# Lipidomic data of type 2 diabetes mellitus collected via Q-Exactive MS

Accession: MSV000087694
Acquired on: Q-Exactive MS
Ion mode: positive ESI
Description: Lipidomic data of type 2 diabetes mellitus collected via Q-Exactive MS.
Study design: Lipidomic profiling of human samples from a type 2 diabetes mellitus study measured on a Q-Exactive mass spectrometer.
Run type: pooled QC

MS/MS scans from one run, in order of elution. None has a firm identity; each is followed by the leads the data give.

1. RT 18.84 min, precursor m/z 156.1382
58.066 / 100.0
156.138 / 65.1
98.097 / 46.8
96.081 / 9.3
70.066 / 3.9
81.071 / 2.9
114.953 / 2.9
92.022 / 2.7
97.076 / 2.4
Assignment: Tentatively Triacetonamine, CC1(C)CC(=O)CC(C)(C)N1 (C9H17NO, [M+H]+).
Fragment ions: m/z 58.066 C3H8N+ loss of C6H10O; m/z 96.081 C6H10N+ loss of C3H8O; m/z 98.097 C6H12N+ loss of C3H6O; m/z 156.138 C9H18NO+ precursor
Possible structures for C9H17NO [M+H]+ (probability): 0.66 Triacetonamine, CC1(C)CC(=O)CC(C)(C)N1; 0.34 something else

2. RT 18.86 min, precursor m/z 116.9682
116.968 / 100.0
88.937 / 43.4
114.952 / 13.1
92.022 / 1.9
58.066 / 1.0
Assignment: Likely inorganic or metal-containing ion.

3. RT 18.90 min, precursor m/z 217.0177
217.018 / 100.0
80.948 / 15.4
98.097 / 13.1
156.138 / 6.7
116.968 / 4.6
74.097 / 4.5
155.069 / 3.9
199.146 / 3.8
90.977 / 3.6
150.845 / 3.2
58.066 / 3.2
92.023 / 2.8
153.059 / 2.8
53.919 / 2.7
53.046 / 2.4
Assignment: Likely inorganic or metal-containing ion. A better scan would help confirm this.
